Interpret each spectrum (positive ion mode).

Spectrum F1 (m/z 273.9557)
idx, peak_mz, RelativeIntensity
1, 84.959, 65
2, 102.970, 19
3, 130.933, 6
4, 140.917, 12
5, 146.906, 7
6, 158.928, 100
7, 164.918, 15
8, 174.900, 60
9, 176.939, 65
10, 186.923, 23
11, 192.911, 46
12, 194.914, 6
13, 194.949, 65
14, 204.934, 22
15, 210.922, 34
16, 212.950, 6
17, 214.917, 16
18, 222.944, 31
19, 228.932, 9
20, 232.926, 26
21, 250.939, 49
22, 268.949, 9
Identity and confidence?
Likely inorganic or metal-containing ion. (p = 0.80). Observed at 12.3 min.

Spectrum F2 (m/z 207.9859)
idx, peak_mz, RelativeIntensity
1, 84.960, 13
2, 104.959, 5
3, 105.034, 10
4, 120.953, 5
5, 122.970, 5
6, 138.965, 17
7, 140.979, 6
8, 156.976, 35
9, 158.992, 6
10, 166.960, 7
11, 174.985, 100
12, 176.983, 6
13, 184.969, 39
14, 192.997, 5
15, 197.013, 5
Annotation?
Likely inorganic or metal-containing ion. (p = 0.80). Observed at 12.5 min.

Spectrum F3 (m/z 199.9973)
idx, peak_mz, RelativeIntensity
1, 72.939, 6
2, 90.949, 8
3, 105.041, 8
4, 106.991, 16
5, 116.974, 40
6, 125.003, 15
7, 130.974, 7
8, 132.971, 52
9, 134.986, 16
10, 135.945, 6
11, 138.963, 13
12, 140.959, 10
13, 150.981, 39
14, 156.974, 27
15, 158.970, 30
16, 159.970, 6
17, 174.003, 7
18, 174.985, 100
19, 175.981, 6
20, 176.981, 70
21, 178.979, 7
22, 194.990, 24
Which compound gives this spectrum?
Likely inorganic or metal-containing ion. (p = 0.80). Observed at 12.4 min.

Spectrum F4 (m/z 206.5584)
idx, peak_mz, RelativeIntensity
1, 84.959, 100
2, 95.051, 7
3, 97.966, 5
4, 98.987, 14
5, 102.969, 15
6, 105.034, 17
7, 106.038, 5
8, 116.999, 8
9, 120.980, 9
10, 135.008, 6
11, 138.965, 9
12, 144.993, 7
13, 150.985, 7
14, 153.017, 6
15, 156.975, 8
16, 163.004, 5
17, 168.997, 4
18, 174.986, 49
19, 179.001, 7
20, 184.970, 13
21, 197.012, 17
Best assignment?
Likely inorganic or metal-containing ion. This scan alone may not settle the call. (p = 0.78). Observed at 12.3 min.

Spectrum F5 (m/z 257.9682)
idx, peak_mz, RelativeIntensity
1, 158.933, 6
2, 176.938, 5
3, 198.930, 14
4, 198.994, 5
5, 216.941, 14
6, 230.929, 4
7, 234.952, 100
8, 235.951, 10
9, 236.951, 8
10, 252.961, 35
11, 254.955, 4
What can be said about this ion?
Likely inorganic or metal-containing ion. (p = 0.80). Observed at 12.5 min.

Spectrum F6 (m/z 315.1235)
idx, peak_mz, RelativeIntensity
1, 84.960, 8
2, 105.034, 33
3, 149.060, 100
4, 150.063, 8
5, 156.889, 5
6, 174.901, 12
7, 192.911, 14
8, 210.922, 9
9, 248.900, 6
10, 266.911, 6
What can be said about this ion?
Tentatively Diethylene glycol dibenzoate, O=C(OCCOCCOC(=O)c1ccccc1)c1ccccc1 (C18H18O5, [M+H]+). This scan alone may not settle the call. (p = 0.51). Observed at 12.4 min.
Peaks: 105.034: C7H5O+; 149.060: C9H9O2+
Ranked candidates for C18H18O5 [M+H]+: Diethylene glycol dibenzoate, O=C(OCCOCCOC(=O)c1ccccc1)c1ccccc1 51%; not listed 49%

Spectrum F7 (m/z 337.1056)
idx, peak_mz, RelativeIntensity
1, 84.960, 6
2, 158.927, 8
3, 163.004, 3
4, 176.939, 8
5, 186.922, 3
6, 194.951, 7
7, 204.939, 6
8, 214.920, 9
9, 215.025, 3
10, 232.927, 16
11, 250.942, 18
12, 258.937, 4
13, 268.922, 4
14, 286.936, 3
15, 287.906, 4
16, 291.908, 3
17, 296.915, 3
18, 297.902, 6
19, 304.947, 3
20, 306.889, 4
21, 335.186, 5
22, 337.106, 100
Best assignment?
Tentative composition C18H18NaO5+. Another ion of the same compound would help confirm this. Observed at 12.3 min.

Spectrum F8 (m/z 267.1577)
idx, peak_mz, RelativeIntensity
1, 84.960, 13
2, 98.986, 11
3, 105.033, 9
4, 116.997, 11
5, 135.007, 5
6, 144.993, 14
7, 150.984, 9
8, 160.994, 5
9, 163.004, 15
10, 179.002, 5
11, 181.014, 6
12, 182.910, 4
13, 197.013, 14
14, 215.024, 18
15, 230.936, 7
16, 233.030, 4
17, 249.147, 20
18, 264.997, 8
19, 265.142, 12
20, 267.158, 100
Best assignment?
Ion formula C13H24NaO4+; adduct and structure open. This scan alone may not settle the call. Observed at 12.5 min.

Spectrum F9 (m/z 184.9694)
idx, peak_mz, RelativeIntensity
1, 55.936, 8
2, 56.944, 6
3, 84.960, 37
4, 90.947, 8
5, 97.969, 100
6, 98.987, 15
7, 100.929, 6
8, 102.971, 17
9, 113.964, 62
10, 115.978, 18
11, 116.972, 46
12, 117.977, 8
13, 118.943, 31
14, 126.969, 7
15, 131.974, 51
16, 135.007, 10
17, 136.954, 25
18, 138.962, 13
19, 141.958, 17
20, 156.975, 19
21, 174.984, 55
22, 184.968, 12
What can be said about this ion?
Likely inorganic or metal-containing ion. (p = 0.80). Observed at 12.5 min.

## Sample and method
Species: Homo sapiens
Instrument: impact
Method: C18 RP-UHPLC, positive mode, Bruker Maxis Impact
Material: Stool
Data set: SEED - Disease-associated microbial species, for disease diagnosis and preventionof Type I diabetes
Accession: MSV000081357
